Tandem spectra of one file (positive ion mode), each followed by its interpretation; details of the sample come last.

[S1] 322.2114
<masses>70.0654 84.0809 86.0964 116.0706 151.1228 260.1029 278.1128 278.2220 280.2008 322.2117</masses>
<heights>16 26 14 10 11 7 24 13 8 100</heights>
<annotation>"C4H8N+" "C5H10N+" "C5H12N+" "C5H10NO2+" "C9H15N2+ loss of C8H13NO3" "" "" "C16H28N3O+ loss of CO2" "C15H26N3O2+ loss of C2H2O" "C17H28N3O3+ precursor"</annotation>
Interpretation: Ion C17H28N3O3+, likely [M+H]+ of C17H27N3O3; structure open. tR 95 s.

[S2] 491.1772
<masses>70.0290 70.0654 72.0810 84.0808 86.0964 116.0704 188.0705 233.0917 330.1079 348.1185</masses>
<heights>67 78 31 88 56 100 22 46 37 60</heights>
<annotation>"C3H4NO+" "C4H8N+" "C4H10N+" "C5H10N+" "C5H12N+" "C5H10NO2+" "C11H10NO2+" "C12H13N2O3+" "C16H16N3O5+ loss of C6H11NO4" "C16H18N3O6+ loss of C6H9NO3"</annotation>
Interpretation: Ion C22H27N4O9+, likely [M+H]+ of C22H26N4O9; structure open. tR 96 s.

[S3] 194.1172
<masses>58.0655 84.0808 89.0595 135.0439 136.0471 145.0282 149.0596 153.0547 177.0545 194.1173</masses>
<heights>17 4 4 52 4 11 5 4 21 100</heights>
<annotation>"C3H8N+ loss of C8H8O2" "C5H10N+ loss of C6H6O2" "" "C8H7O2+ loss of C3H9N" "" "" "C9H9O2+ loss of C2H7N" "" "" "C11H16NO2+ precursor"</annotation>
Interpretation: Best ion formula, uncertain: C11H16NO2+. tR 97 s.
Chance of each structure for C11H16NO2 [M]+: 16% (4-carboxyphenyl)methyl-trimethylazanium, C[N+](C)(C)Cc1ccc(C(=O)O)cc1 | 84% none of these

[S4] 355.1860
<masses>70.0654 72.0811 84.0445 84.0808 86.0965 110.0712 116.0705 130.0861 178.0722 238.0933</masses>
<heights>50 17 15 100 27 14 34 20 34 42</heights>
<annotation>"C4H8N+" "C4H10N+" "C4H6NO+" "C5H10N+" "C5H12N+" "" "C5H10NO2+" "C6H12NO2+" "" "C11H14N2O4+•"</annotation>
Interpretation: Best ion formula, uncertain: C17H27N2O6+. tR 97 s.

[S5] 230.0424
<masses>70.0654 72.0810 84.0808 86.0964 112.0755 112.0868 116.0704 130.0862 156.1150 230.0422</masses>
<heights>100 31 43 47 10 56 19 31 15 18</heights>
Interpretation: Small ions: 116.0704 C5H10NO2+, 72.0810 C4H10N+, 70.0654 C4H8N+. Possible markers: 70.0654 (proline immonium). tR 98 s.

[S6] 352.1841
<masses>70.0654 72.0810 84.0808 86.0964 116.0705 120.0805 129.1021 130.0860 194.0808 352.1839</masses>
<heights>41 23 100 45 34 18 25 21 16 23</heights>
<annotation>"C4H8N+" "C4H10N+" "C5H10N+" "C5H12N+" "C5H10NO2+" "C8H10N+" "C6H13N2O+" "C6H12NO2+" "C10H12NO3+ loss of C7H14N2O2" "C17H26N3O5+ precursor"</annotation>
Interpretation: Ion C17H26N3O5+, likely [M+H]+ of C17H25N3O5; structure open. This scan alone may not settle the call. tR 100 s.
Chance of each structure for C17H25N3O5 [M+H]+: 5% Gly-Leu-Tyr, CC(C)CC(NC(=O)CN)C(=O)NC(Cc1ccc(O)cc1)C(=O)O | 4% Gly-Ile-Tyr, CCC(C)C(NC(=O)CN)C(=O)NC(Cc1ccc(O)cc1)C(=O)O | 4% Ile-Gly-Tyr, CCC(C)C(N)C(=O)NCC(=O)NC(Cc1ccc(O)cc1)C(=O)O | 4% Leu-Gly-Tyr, CC(C)CC(N)C(=O)NCC(=O)NC(Cc1ccc(O)cc1)C(=O)O | 83% none of these

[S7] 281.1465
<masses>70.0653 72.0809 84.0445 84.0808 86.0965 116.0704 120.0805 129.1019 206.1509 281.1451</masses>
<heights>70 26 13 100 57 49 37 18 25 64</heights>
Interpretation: Small ions: 116.0704 C5H10NO2+, 86.0965 C5H12N+, 84.0808 C5H10N+, 84.0445 C4H6NO+, 72.0809 C4H10N+, 70.0653 C4H8N+. Possible markers: 86.0965 (leucine or isoleucine immonium), 84.0808 (lysine or pipecolate immonium), 70.0653 (proline immonium). tR 101 s.

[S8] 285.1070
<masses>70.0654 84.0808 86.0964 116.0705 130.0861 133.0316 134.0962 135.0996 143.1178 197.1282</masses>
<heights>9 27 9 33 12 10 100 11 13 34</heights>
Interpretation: Candidate ion formulas, none certain: C12H17N2O6+, score 0.82. If right, neutral C12H16N2O6, [M+H]+. Assuming C12H17N2O6+: fragment formulas: 197.1282 C10H17N2O2+, 134.0962 C9H12N+, 130.0861 C6H12NO2+, 116.0705 C5H10NO2+, 86.0964 C5H12N+, 84.0808 C5H10N+, 70.0654 C4H8N+. tR 101 s.

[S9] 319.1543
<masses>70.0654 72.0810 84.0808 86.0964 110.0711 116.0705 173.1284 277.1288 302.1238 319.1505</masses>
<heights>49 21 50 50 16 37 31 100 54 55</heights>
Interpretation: Small ions: 116.0705 C5H10NO2+, 86.0964 C5H12N+, 84.0808 C5H10N+, 72.0810 C4H10N+, 70.0654 C4H8N+. Possible markers: 86.0964 (leucine or isoleucine immonium), 84.0808 (lysine or pipecolate immonium), 70.0654 (proline immonium). tR 101 s.

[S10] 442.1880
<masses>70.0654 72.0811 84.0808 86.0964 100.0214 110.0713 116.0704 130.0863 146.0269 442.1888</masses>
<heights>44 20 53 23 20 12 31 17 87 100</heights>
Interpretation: Small ions: 116.0704 C5H10NO2+, 86.0964 C5H12N+, 84.0808 C5H10N+, 72.0811 C4H10N+, 70.0654 C4H8N+. Possible markers: 86.0964 (leucine or isoleucine immonium), 84.0808 (lysine or pipecolate immonium), 70.0654 (proline immonium). tR 101 s.

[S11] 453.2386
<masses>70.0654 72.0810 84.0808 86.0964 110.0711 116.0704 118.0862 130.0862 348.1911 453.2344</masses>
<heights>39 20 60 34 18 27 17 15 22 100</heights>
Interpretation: Small ions: 118.0862 C5H12NO2+, 116.0704 C5H10NO2+, 86.0964 C5H12N+, 84.0808 C5H10N+, 72.0810 C4H10N+, 70.0654 C4H8N+. Possible markers: 86.0964 (leucine or isoleucine immonium), 84.0808 (lysine or pipecolate immonium), 70.0654 (proline immonium). Candidate ion formulas, none certain: C26H33N2O5+, score 0.30. tR 102 s.

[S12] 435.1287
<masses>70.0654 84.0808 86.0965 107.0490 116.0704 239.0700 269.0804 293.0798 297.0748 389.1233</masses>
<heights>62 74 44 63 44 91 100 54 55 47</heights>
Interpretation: Losses from the precursor: CH2O2 to 389.1233. Small ions: 116.0704 C5H10NO2+, 86.0965 C5H12N+, 84.0808 C5H10N+, 70.0654 C4H8N+. Possible markers: 86.0965 (leucine or isoleucine immonium), 84.0808 (lysine or pipecolate immonium), 70.0654 (proline immonium). Candidate ion formulas, none certain: C22H19N4O6+, score 0.19. tR 103 s.

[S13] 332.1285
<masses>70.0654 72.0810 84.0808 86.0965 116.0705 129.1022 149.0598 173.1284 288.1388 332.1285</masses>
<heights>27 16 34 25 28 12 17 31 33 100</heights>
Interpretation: Losses from the precursor: CO2 to 288.1388. Small ions: 116.0705 C5H10NO2+, 86.0965 C5H12N+, 84.0808 C5H10N+, 72.0810 C4H10N+, 70.0654 C4H8N+. Possible markers: 86.0965 (leucine or isoleucine immonium), 84.0808 (lysine or pipecolate immonium), 70.0654 (proline immonium). tR 103 s.

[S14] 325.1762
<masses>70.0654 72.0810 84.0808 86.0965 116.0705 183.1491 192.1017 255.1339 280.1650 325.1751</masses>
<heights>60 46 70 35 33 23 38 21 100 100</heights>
<annotation>"C4H8N+" "C4H10N+" "C5H10N+" "C5H12N+" "C5H10NO2+" "C10H19N2O+ loss of C6H6O4" "C11H14NO2+ loss of C5H11NO3" "C12H19N2O4+ loss of C4H6O" "" "C16H25N2O5+ precursor"</annotation>
Interpretation: Best ion formula, uncertain: C16H25N2O5+. This spectrum alone may not be enough to confirm it. tR 104 s.

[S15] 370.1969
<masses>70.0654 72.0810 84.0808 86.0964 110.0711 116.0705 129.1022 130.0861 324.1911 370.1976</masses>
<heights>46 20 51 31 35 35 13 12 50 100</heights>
<annotation>"C4H8N+" "C4H10N+" "C5H10N+" "C5H12N+" "C5H8N3+" "C5H10NO2+" "C6H13N2O+" "C6H12NO2+" "C16H26N3O4+ loss of CH2O2" "C17H28N3O6+ precursor"</annotation>
Interpretation: Best ion formula, uncertain: C17H28N3O6+. This ion alone may not settle the call. tR 106 s.

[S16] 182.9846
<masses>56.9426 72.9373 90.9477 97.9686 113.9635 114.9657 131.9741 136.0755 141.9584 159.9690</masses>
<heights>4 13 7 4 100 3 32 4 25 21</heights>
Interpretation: Likely inorganic or metal-containing ion. tR 107 s.

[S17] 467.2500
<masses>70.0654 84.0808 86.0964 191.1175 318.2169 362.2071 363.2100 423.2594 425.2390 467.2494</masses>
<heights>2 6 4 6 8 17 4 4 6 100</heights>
<annotation>"C4H8N+" "C5H10N+" "C5H12N+" "C11H15N2O+" "C18H28N3O2+ loss of C4H7NO5" "C19H28N3O4+ loss of C3H7NO3" "" "C21H35N4O5+ loss of CO2" "C20H33N4O6+ loss of C2H2O" "C22H35N4O7+ precursor"</annotation>
Interpretation: Ion C22H35N4O7+, likely [M+H]+ of C22H34N4O7; structure open. Class: Carboxylic acids and derivatives. tR 108 s.
Chance of each structure for C22H34N4O7 [M+H]+: 13% CC(=O)NC(CCCCN=c1ccn(CCCCC(NC(C)=O)C(=O)O)c(C)c1O)C(=O)O | 87% none of these

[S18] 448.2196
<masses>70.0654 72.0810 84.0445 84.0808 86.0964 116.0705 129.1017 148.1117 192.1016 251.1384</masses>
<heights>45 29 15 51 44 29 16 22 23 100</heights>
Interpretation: Small ions: 148.1117 C10H14N+, 116.0705 C5H10NO2+, 86.0964 C5H12N+, 84.0808 C5H10N+, 84.0445 C4H6NO+, 72.0810 C4H10N+, 70.0654 C4H8N+. Possible markers: 86.0964 (leucine or isoleucine immonium), 84.0808 (lysine or pipecolate immonium), 84.0445 (glutamate or glutamine fragment). tR 108 s.

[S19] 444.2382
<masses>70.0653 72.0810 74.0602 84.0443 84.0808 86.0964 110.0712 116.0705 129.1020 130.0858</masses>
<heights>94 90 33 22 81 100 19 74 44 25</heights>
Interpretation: Small ions: 116.0705 C5H10NO2+, 86.0964 C5H12N+, 84.0808 C5H10N+, 84.0443 C4H6NO+, 74.0602 C3H8NO+, 72.0810 C4H10N+, 70.0653 C4H8N+. Possible markers: 86.0964 (leucine or isoleucine immonium), 84.0808 (lysine or pipecolate immonium), 84.0443 (glutamate or glutamine fragment). tR 109 s.

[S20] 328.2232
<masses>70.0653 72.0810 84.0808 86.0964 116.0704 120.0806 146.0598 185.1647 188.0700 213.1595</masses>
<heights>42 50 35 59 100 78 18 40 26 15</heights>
<annotation>"C4H8N+" "C4H10N+" "C5H10N+" "C5H12N+" "C5H10NO2+" "C8H10N+" "C9H8NO+ loss of C7H22N2O3" "C10H21N2O+ loss of C6H9NO3" "" "C11H21N2O2+ loss of C5H9NO2"</annotation>
Interpretation: Tentatively Leu-Val-Pro, CC(C)CC(N)C(=O)NC(C(=O)N1CCCC1C(=O)O)C(C)C or a related isomer (C16H29N3O4, [M+H]+). tR 109 s.
Chance of each structure for C16H29N3O4 [M+H]+: 10% Ile-Val-Pro, CCC(C)C(N)C(=O)NC(C(=O)N1CCCC1C(=O)O)C(C)C | 8% Val-Ile-Pro, CCC(C)C(NC(=O)C(N)C(C)C)C(=O)N1CCCC1C(=O)O | 6% Leu-Val-Pro, CC(C)CC(N)C(=O)NC(C(=O)N1CCCC1C(=O)O)C(C)C | 4% Val-Leu-Pro, CC(C)CC(NC(=O)C(N)C(C)C)C(=O)N1CCCC1C(=O)O | 72% none of these

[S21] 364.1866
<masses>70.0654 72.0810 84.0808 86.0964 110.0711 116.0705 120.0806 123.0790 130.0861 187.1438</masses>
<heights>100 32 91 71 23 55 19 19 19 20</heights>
<annotation>"C4H8N+" "C4H10N+" "C5H10N+" "C5H12N+" "C5H8N3+" "C5H10NO2+" "C8H10N+" "C6H9N3+•" "C6H12NO2+" "C9H19N2O2+ loss of C9H7NO3"</annotation>
Interpretation: Best ion formula, uncertain: C18H26N3O5+. tR 110 s.

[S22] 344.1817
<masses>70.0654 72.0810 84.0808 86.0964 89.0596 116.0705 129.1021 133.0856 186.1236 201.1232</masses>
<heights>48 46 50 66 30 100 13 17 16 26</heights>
<annotation>"C4H8N+" "C4H10N+" "C5H10N+" "C5H12N+" "C4H9O2+" "C5H10NO2+" "C6H13N2O+" "C6H13O3+" "C8H16N3O2+ loss of C7H10O4" "C9H17N2O3+ loss of C6H9NO3"</annotation>
Interpretation: Tentatively Asp-Leu-Pro, CC(C)CC(NC(=O)C(N)CC(=O)O)C(=O)N1CCCC1C(=O)O or a related isomer (C15H25N3O6, [M+H]+). tR 110 s.
Chance of each structure for C15H25N3O6 [M+H]+: 6% Asp-Ile-Pro, CCC(C)C(NC(=O)C(N)CC(=O)O)C(=O)N1CCCC1C(=O)O | 4% Asp-Leu-Pro, CC(C)CC(NC(=O)C(N)CC(=O)O)C(=O)N1CCCC1C(=O)O | 90% none of these

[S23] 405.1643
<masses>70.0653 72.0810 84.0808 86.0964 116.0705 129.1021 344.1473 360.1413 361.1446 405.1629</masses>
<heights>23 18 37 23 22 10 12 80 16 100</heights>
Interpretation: Losses from the precursor: CH3NO to 360.1413. Small ions: 116.0705 C5H10NO2+, 86.0964 C5H12N+, 84.0808 C5H10N+, 72.0810 C4H10N+, 70.0653 C4H8N+. Possible markers: 86.0964 (leucine or isoleucine immonium), 84.0808 (lysine or pipecolate immonium), 70.0653 (proline immonium). tR 110 s.

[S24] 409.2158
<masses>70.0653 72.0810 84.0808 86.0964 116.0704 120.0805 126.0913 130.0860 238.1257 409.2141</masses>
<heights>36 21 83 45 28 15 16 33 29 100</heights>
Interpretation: Best ion formula, uncertain: C20H30N3O6+. What was isolated is the M+1 isotope of that ion. tR 110 s.

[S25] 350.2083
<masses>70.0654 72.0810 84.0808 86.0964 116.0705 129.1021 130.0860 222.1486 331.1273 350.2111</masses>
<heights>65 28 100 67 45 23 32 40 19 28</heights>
<annotation>"C4H8N+" "C4H10N+" "C5H10N+" "C5H12N+" "C5H10NO2+" "C6H13N2O+" "C6H12NO2+" "C13H20NO2+ loss of C5H8N2O2" "" "C18H28N3O4+ precursor"</annotation>
Interpretation: Ion C18H28N3O4+, likely [M+H]+ of C18H27N3O4; structure open. This scan alone may not settle the call. tR 111 s.
Chance of each structure for C18H27N3O4 [M+H]+: 5% Phe-Ile-Ala, CCC(C)C(NC(=O)C(N)Cc1ccccc1)C(=O)NC(C)C(=O)O | 4% Leu-Phe-Ala, CC(C)CC(N)C(=O)NC(Cc1ccccc1)C(=O)NC(C)C(=O)O | 3% Ile-Phe-Ala, CCC(C)C(N)C(=O)NC(Cc1ccccc1)C(=O)NC(C)C(=O)O | 88% none of these

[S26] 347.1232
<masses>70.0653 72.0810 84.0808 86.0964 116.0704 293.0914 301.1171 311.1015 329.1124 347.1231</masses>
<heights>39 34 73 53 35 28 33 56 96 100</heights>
<annotation>"C4H8N+" "C4H10N+" "C5H10N+" "C5H12N+" "C5H10NO2+" "C17H13N2O3+ loss of 3 H2O" "C16H17N2O4+ loss of CH2O2" "C17H15N2O4+ loss of 2 H2O" "C17H17N2O5+ loss of H2O" "C17H19N2O6+ precursor"</annotation>
Interpretation: Best ion formula, uncertain: C17H19N2O6+. This spectrum alone may not be enough to confirm it. tR 111 s.

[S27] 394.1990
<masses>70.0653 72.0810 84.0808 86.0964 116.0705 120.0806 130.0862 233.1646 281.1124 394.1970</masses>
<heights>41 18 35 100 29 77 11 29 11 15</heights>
<annotation>"C4H8N+" "C4H10N+" "C5H10N+" "C5H12N+" "C5H10NO2+" "C8H10N+" "C6H12NO2+" "C14H21N2O+ loss of C5H7NO5" "C13H17N2O5+ loss of C6H11NO" "C19H28N3O6+ precursor"</annotation>
Interpretation: Ion C19H28N3O6+, likely [M+H]+ of C19H27N3O6; structure open. tR 111 s.
Chance of each structure for C19H27N3O6 [M+H]+: 24% Ile-Phe-Asp, CCC(C)C(N)C(=O)NC(Cc1ccccc1)C(=O)NC(CC(=O)O)C(=O)O | 5% Leu-Phe-Asp, CC(C)CC(N)C(=O)NC(Cc1ccccc1)C(=O)NC(CC(=O)O)C(=O)O | 71% none of these

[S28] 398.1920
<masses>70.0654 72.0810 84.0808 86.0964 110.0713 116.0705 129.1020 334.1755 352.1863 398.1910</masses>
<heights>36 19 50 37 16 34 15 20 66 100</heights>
<annotation>"C4H8N+" "C4H10N+" "C5H10N+" "C5H12N+" "C5H8N3+" "C5H10NO2+" "C6H13N2O+" "C17H24N3O4+ loss of CH2O2 + H2O" "C17H26N3O5+ loss of CH2O2" "C18H28N3O7+ precursor"</annotation>
Interpretation: Best ion formula, uncertain: C18H28N3O7+. tR 112 s.

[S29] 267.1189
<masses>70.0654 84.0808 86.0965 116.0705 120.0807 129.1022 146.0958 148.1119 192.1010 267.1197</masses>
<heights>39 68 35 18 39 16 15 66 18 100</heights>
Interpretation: Small ions: 116.0705 C5H10NO2+, 70.0654 C4H8N+. Possible markers: 70.0654 (proline immonium). tR 112 s.

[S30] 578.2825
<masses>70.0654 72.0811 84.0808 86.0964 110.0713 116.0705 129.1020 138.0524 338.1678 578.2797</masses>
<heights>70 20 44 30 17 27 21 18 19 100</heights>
<annotation>"C4H8N+" "C4H10N+" "C5H10N+" "C5H12N+" "C5H8N3+" "C5H10NO2+" "C6H13N2O+" "C5H9NNaO2+" "" "C25H41N5NaO9+ precursor"</annotation>
Interpretation: Ion C25H41N5NaO9+, likely [M+Na]+ of C25H41N5O9; structure open. tR 112 s.

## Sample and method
Species: Mus musculus
Acquired on: Q Exactive
Study design: Male C57BL/6N mice were exposed to five days of sleep disruption followed by recovery sleep, and fecal metabolomes were compared with control mice at baseline and at days 2 and 4 of recovery. The study asks whether sleep disruption changes the fecal metabolome and microbiome.
This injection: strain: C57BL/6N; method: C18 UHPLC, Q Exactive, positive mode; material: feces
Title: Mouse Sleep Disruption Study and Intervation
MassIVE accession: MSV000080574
